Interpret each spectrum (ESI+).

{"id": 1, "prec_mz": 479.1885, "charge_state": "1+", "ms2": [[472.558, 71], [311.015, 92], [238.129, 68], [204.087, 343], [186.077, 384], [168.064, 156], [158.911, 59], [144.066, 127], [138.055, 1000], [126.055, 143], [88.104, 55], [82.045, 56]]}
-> [M+H-H2O]+ of C19H32N2O13; probably (NAG)(NAM)-None, CC(=O)NC1C(OC2C(CO)OC(O)C(NC(C)=O)C2OC(C)C(=O)O)OC(CO)C(O)C1O or a near isomer. tR 1.8 min.
Candidates, with the chance of each: (NAG)(NAM)-None, CC(=O)NC1C(OC2C(CO)OC(O)C(NC(C)=O)C2OC(C)C(=O)O)OC(CO)C(O)C1O as [M+H-H2O]+: 47% | (NAG)(anNAM)-None, CC(=O)NC1C(OC2C3COC(O3)C(NC(C)=O)C2OC(C)C(=O)O)OC(CO)C(O)C1O as [M+H]+: 7% | beta-MurNAc-(1->4)-GlcpNAc, CC(=O)NC1C(O)OC(CO)C(OC2OC(CO)C(O)C(OC(C)C(=O)O)C2NC(C)=O)C1O as [M+H-H2O]+: 7% | CC(=O)NC1C(OC(=O)C(C)OC2C(O)C(CO)OC(O)C2NC(C)=O)OC(CO)C(O)C1O as [M+H-H2O]+: 3% | not listed: 36%

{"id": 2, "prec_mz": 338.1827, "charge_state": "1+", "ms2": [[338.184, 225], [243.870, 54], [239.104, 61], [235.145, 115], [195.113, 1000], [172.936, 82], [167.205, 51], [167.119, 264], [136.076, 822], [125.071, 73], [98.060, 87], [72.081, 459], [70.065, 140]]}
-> Likely formula C15H23N5O4 ([M+H]+, ion C15H24N5O4+). tR 1.8 min.

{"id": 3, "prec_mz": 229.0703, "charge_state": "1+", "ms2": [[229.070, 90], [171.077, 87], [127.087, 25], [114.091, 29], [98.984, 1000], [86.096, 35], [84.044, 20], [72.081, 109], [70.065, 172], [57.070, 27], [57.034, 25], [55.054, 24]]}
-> Likely formula C9H10N4O2 ([M+Na]+, ion C9H10N4NaO2+). This ion alone may not settle the call. tR 1.8 min.

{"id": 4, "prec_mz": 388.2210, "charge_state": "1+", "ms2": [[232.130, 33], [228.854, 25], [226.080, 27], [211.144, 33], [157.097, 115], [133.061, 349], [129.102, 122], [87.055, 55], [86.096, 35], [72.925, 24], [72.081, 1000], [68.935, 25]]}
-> Fragments with one fitting formula: 157.097 C7H13N2O2+, 129.102 C6H13N2O+, 87.055 C3H7N2O+, 72.081 C4H10N+. tR 1.8 min.

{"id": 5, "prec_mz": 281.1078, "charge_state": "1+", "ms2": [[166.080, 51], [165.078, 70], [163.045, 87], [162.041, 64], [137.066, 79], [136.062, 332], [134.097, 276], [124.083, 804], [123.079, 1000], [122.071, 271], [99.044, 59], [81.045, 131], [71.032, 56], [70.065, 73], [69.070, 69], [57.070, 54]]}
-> Likely formula C12H16N4O2S ([M+H]+, ion C12H17N4O2S+). This scan alone may not settle the call. tR 1.8 min.
Candidates for C12H16N4O2S [M+H]+, with the chance of each: Cc1ncc(Cn2c(C)c(CCO)sc2=O)c(N)n1: 26% | not listed: 74%

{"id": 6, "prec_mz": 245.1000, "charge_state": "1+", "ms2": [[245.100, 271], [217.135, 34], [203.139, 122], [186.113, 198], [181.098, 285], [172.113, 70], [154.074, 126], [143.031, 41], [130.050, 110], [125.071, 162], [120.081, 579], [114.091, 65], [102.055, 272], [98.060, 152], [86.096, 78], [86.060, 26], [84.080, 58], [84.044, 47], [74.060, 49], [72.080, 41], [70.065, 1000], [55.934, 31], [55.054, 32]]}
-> Fragments with one fitting formula: 125.071 C6H9N2O+, 120.081 C8H10N+, 102.055 C4H8NO2+, 98.060 C5H8NO+, 70.065 C4H8N+. tR 1.9 min.

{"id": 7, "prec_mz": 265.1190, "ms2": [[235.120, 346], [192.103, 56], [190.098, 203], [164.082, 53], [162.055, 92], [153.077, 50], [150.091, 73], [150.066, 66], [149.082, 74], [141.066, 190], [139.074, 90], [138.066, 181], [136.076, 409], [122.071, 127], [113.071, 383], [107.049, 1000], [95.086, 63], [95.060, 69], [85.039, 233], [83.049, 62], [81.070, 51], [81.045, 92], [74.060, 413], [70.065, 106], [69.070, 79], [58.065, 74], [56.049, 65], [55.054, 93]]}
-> Likely formula C13H16N2O4 ([M+H]+, ion C13H17N2O4+). tR 1.9 min.
Candidates for C13H16N2O4 [M+H]+, with the chance of each: CC(O)C1NC(=O)C(Cc2ccc(O)cc2)NC1=O: 43% | not listed: 57%

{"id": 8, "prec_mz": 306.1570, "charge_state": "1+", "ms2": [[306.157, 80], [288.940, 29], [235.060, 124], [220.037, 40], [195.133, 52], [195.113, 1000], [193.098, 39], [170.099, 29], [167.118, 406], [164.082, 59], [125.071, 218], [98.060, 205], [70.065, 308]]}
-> Ion formula probably C14H20N5O3+. tR 1.9 min.

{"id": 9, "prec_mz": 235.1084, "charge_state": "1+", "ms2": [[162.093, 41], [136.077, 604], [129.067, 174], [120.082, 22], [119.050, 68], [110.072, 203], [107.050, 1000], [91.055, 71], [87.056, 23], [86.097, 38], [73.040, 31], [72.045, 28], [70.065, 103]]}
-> Tentatively cyclo(L-Tyr-Ala), CC1NC(=O)C(Cc2ccc(O)cc2)NC1=O or a related isomer (C12H14N2O3, [M+H]+). tR 1.9 min.
Candidates for C12H14N2O3 [M+H]+, with the chance of each: cyclo(L-Tyr-Ala), CC1NC(=O)C(Cc2ccc(O)cc2)NC1=O: 67% | CC(O)C1=NC(Cc2ccc(O)cc2)C(=O)N1 (in silico): 3% | not listed: 30%

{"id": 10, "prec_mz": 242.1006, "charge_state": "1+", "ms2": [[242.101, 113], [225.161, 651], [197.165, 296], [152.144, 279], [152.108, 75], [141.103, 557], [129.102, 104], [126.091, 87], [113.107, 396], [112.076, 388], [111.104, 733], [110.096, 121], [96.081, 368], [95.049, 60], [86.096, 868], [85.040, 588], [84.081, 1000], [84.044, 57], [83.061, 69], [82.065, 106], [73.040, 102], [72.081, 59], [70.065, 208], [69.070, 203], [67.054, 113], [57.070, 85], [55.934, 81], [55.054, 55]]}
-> Likely formula C9H17NO5 ([M+Na]+, ion C9H17NNaO5+). tR 2.0 min.

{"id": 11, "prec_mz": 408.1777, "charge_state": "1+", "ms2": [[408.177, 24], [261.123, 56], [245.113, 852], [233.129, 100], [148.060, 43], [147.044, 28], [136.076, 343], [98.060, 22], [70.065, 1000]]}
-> [M+H]+ of C19H25N3O7; probably Tyr-Pro-Glu, NC(Cc1ccc(O)cc1)C(=O)N1CCCC1C(=O)NC(CCC(=O)O)C(=O)O or a near isomer. Class: Polypeptides. tR 2.0 min.
Candidates for C19H25N3O7 [M+H]+, with the chance of each: Tyr-Pro-Glu, NC(Cc1ccc(O)cc1)C(=O)N1CCCC1C(=O)NC(CCC(=O)O)C(=O)O: 77% | not listed: 23%

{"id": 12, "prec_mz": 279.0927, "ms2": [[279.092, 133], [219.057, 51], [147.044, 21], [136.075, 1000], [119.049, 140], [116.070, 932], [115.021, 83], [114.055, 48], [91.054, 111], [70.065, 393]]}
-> Tentative formulas, best first: C12H15N4O2S+ (score 0.18, explains 92%). Fragments with one fitting formula: 70.065 C4H8N+. tR 2.0 min.

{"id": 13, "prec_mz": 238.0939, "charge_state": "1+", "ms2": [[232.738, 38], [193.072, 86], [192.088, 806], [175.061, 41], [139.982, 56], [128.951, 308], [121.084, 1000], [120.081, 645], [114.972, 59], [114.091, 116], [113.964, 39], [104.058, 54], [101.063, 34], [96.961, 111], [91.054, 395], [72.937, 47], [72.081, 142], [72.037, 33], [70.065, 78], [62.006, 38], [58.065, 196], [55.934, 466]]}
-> Likely formula C9H11N5O3 ([M+H]+, ion C9H12N5O3+). This scan alone may not settle the call. tR 2.0 min.

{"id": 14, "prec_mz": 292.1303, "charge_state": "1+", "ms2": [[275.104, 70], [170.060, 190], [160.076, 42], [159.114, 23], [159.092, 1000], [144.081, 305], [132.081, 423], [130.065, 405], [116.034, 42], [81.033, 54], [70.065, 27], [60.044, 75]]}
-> [M+H]+ of C14H17N3O4; probably Trp-Ser, NC(Cc1c[nH]c2ccccc12)C(=O)NC(CO)C(=O)O or a near isomer. Class: Carboxylic acids and derivatives. tR 2.0 min.
Candidates for C14H17N3O4 [M+H]+, with the chance of each: Trp-Ser, NC(Cc1c[nH]c2ccccc12)C(=O)NC(CO)C(=O)O: 74% | not listed: 26%

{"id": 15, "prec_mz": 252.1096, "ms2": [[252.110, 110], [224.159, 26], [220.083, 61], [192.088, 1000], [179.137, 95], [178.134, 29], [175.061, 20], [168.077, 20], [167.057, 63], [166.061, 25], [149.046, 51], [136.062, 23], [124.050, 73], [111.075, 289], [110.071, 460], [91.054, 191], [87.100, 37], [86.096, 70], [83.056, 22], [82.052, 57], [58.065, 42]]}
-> Likely formula C10H13N5O3 ([M+H]+, ion C10H14N5O3+). tR 2.1 min.

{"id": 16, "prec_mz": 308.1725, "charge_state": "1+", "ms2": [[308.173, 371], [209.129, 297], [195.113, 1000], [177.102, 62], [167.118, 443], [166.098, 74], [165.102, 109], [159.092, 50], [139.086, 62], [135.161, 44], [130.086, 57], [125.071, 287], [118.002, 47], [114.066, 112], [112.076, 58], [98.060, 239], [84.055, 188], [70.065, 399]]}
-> Likely formula C14H21N5O3 ([M+H]+, ion C14H22N5O3+). tR 2.1 min.

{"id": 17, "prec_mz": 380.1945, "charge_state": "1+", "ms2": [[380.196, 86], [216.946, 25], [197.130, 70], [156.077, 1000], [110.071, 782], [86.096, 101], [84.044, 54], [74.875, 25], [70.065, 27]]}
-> Ion formula probably C17H26N5O5+. tR 2.1 min.

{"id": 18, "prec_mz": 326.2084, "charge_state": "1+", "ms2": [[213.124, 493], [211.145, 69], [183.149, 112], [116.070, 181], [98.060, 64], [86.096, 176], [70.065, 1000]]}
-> Tentatively Ile-Pro-Pro, CCC(C)C(N)C(=O)N1CCCC1C(=O)N1CCCC1C(=O)O or a related isomer (C16H27N3O4, [M+H]+). tR 2.2 min.
Candidates for C16H27N3O4 [M+H]+, with the chance of each: Ile-Pro-Pro, CCC(C)C(N)C(=O)N1CCCC1C(=O)N1CCCC1C(=O)O: 57% | Leu-Pro-Pro, CC(C)CC(N)C(=O)N1CCCC1C(=O)N1CCCC1C(=O)O: 13% | not listed: 30%

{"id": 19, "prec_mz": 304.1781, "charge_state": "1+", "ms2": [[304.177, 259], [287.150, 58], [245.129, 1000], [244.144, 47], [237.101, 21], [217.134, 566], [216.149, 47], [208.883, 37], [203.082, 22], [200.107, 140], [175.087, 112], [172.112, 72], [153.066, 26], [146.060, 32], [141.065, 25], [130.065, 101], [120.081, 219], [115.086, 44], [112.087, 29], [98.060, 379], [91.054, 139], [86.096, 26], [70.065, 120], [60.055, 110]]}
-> [M+H]+ of C15H21N5O2; probably N=C(N)NCCCC1NC(=O)C(Cc2ccccc2)NC1=O or a near isomer. tR 2.2 min.
Candidates for C15H21N5O2 [M+H]+, with the chance of each: N=C(N)NCCCC1NC(=O)C(Cc2ccccc2)NC1=O: 74% | not listed: 26%

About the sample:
Organism: Burkholderia
MS platform: Orbitrap ID-X
Preparation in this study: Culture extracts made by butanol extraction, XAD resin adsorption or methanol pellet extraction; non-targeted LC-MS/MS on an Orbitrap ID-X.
Method: Orbitrap ID-X LC-MS/MS
Medium: M20
Extract: butanol
Project: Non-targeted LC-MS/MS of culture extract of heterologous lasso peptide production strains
